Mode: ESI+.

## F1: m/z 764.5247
623.5038 100
109.1008 79 C8H13+
624.5059 66
119.0854 51 C9H11+
131.0871 51
133.1003 49
129.0712 49 C10H9+
105.0710 47 C8H9+
121.1014 38 C9H13+
145.1034 38
123.1173 37 C9H15+
313.2794 34
143.0832 30
147.1149 23
184.0803 22
201.1551 20
173.1334 19 C13H17+
354.2827 18
ID: The ion is C43H75NO8P+. Class: Glycerophospholipids. (p = 0.99). tR 35.6 min.

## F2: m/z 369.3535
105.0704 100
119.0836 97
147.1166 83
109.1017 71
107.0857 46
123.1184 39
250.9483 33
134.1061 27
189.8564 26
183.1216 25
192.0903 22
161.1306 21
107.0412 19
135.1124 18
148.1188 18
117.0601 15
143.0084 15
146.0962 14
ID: Best ion formula, uncertain: C27H45+. Some main peaks are unassigned, so the spectrum may be mixed. tR 37.7 min.

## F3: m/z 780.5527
146.9822 100 C2H5NaO4P+
184.0737 91
597.4824 20
599.5004 12
598.4881 11
575.5005 10
577.5157 7
109.1025 5 C8H13+
576.5019 5
185.0807 4
147.9861 4
124.9987 3
ID: Best ion formula, uncertain: C42H80NNaO8P+. Class: Glycerophospholipids. (p = 0.62). tR 36.0 min.

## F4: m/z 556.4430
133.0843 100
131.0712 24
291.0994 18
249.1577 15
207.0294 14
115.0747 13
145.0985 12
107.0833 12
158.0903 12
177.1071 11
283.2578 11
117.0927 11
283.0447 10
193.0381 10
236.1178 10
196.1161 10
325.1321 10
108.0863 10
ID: Best ion formula, uncertain: C28H62NO9+. Some main peaks are unassigned, so the spectrum may be mixed. tR 36.5 min.

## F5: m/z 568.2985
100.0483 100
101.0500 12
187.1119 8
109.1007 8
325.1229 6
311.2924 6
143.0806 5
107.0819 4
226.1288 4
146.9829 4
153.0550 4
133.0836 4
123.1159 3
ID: Best ion formula, uncertain: C25H46NO13+. The call may need more than this one scan. Some main peaks are unassigned, so the spectrum may be mixed. tR 36.9 min.

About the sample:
Listed for the study as a whole: mouse, rat, dog, Homo sapiens
Mass spectrometer: 6530 QTOF
Sample: time: 4 hours; material: liver microsomes
Project: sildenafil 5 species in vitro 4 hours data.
